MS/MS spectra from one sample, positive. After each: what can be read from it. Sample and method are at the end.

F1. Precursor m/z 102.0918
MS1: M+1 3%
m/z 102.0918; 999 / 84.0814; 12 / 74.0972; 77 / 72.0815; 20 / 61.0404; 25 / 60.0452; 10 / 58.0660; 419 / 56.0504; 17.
Losses from the precursor: CO to 74.0972. Small ions: 74.0972 C4H12N+. Retention 12.7 min. Energy setting: 60.

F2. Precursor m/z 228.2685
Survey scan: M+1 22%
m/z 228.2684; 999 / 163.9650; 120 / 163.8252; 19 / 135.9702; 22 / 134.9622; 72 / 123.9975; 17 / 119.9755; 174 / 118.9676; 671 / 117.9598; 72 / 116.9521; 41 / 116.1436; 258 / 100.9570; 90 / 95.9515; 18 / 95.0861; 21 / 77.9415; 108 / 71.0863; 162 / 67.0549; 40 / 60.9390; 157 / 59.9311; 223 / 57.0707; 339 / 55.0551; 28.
Tentative composition C15H34N+. Retention 12.8 min. Energy setting: 60.

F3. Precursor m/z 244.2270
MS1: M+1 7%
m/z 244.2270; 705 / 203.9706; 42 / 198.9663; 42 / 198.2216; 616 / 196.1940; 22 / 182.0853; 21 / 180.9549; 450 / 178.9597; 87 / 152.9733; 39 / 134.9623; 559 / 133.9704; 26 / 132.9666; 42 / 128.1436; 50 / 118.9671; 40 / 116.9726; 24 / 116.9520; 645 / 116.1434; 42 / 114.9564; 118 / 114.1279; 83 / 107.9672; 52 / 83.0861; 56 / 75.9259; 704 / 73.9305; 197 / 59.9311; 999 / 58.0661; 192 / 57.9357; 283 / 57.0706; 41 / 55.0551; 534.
C14H30NO2+; most likely C14H29NO2 as [M+H]+. No structure assigned. Much of the strong signal is not assigned to this ion. Retention 12.8 min. Energy setting: 60.

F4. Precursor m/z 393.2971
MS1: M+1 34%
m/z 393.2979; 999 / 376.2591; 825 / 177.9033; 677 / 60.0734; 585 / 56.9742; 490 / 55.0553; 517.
Tentative composition C22H42NaO4+. A better scan would help confirm this. Retention 12.8 min. Energy setting: 60.

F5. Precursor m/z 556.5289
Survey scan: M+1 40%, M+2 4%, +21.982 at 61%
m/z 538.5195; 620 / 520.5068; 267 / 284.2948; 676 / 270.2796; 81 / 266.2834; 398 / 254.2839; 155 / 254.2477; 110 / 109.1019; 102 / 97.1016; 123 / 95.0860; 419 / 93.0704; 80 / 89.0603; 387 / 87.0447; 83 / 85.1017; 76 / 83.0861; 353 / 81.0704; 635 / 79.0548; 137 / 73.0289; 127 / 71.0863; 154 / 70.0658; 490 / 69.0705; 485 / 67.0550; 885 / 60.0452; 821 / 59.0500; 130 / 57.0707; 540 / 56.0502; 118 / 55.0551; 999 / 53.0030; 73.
A weak lead: Cer 34:0;O3, C34H69NO4, [M+H]+. Retention 12.9 min. Energy setting: 60.
Peak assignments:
- 53.0030 = C3HO+
- 55.0551 = C4H7+
- 56.0502 = C3H6N+
- 57.0707 = C4H9+
- 59.0500 = C3H7O+
- 60.0452 = C2H6NO+
- 67.0550 = C5H7+
- 69.0705 = C5H9+
- 70.0658 = C4H8N+
- 71.0863 = C5H11+
- 73.0289 = C3H5O2+
- 79.0548 = C6H7+
- 81.0704 = C6H9+
- 83.0861 = C6H11+
- 85.1017 = C6H13+
- 87.0447 = C4H7O2+
- 93.0704 = C7H9+
- 95.0860 = C7H11+
- 97.1016 = C7H13+
- 109.1019 = C8H13+
- 270.2796 = C17H36NO+

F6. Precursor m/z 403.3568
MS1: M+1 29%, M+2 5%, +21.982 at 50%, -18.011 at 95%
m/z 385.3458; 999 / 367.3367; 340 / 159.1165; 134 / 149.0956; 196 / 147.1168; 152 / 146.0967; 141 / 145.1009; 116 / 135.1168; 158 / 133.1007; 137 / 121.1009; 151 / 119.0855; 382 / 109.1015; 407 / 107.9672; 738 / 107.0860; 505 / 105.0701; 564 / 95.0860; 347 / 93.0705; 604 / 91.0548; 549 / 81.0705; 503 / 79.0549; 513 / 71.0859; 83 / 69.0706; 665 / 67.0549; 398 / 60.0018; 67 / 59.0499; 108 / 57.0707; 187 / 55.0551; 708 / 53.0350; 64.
C27H47O2+; most likely C27H46O2 as [M+H]+. No structure assigned. Retention 12.9 min. Energy setting: 60.
Peak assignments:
- 55.0551 = C4H7+
- 57.0707 = C4H9+
- 59.0499 = C3H7O+
- 67.0549 = C5H7+
- 69.0706 = C5H9+
- 71.0859 = C5H11+
- 79.0549 = C6H7+
- 81.0705 = C6H9+
- 91.0548 = C7H7+
- 93.0705 = C7H9+
- 95.0860 = C7H11+
- 105.0701 = C8H9+
- 107.0860 = C8H11+
- 109.1015 = C8H13+
- 119.0855 = C9H11+
- 121.1009 = C9H13+
- 135.1168 = C10H15+
- 145.1009 = C11H13+
- 147.1168 = C11H15+
- 159.1165 = C12H15+
- 367.3367 = C27H43+
Candidates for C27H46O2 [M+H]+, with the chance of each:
- 20S-Hydroxycholesterol, CC(C)CCCC(C)(O)C1CCC2C3CC=C4CC(O)CCC4(C)C3CCC21C, p=0.30
- CC(C)CCCC(C)C1CCC2C3CC4OC45CC(O)CCC5(C)C3CCC12C, p=0.10
- astropectenol D, CC(C)CCCC(C)C1CCC2C3=CCC4CC(O)CCC4(C)C3(O)CCC21C, p=0.06
- CC(C)CCCC(C)C1CCC2C3CCC4CC(O)C(=O)CC4(C)C3CCC12C, p=0.05
- 5Alpha-Cholestan-3Beta-Ol-6-One, CC(C)CCCC(C)C1CCC2C3CC(=O)C4CC(O)CCC4(C)C3CCC12C, p=0.04
- not listed, p=0.45

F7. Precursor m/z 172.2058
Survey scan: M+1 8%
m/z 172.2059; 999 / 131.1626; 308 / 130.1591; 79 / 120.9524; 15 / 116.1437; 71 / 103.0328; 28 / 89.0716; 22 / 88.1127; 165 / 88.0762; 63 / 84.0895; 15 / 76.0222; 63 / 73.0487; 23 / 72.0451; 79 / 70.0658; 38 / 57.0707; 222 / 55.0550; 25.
C11H26N+; most likely C11H25N as [M+H]+. No structure assigned. Retention 12.9 min. Energy setting: 60.

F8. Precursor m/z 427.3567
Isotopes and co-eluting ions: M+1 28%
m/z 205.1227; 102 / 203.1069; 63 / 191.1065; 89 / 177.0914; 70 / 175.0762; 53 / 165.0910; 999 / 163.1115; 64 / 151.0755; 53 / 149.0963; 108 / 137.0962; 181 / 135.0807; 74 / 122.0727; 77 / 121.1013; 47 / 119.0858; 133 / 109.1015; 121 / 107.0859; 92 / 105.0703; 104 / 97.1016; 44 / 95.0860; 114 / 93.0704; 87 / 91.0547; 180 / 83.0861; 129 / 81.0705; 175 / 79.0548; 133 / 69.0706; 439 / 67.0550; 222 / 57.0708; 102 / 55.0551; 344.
[M+H]+ of C29H46O2; a weak lead is CC(C)=CCCC(C)=CCCC(C)CCCC1(C)CCc2c(C)c(O)c(C)c(C)c2O1 or something close to it. Class: Prenol lipids. Retention 12.9 min. Energy setting: 60.
Peak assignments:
- 55.0551 = C4H7+
- 57.0708 = C4H9+
- 67.0550 = C5H7+
- 69.0706 = C5H9+
- 79.0548 = C6H7+
- 81.0705 = C6H9+
- 83.0861 = C6H11+
- 91.0547 = C7H7+
- 93.0704 = C7H9+
- 95.0860 = C7H11+
- 97.1016 = C7H13+
- 105.0703 = C8H9+
- 107.0859 = C8H11+
- 109.1015 = C8H13+
- 119.0858 = C9H11+
- 121.1013 = C9H13+
- 135.0807 = C9H11O+
- 137.0962 = C9H13O+
- 149.0963 = C10H13O+
- 151.0755 = C9H11O2+
- 163.1115 = C11H15O+
- 165.0910 = C10H13O2+
- 175.0762 = C11H11O2+
- 177.0914 = C11H13O2+
- 191.1065 = C12H15O2+
- 203.1069 = C13H15O2+
- 205.1227 = C13H17O2+
Candidates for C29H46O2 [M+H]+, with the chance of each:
- CC(C)=CCCC(C)=CCCC(C)CCCC1(C)CCc2c(C)c(O)c(C)c(C)c2O1, p=0.32
- not listed, p=0.68

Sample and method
Organism or sample type: Rattus norvegicus
Instrument: Thermo Q Exactive Orbitrap
Sample: health: CCl4-induced liver fibrosis; time: 2 weeks; material: feces; dose: 0.315 g/kg body weight; treatment: Rhododendron molle extract; concentration: 0.315g/kg (body weight)
Dataset: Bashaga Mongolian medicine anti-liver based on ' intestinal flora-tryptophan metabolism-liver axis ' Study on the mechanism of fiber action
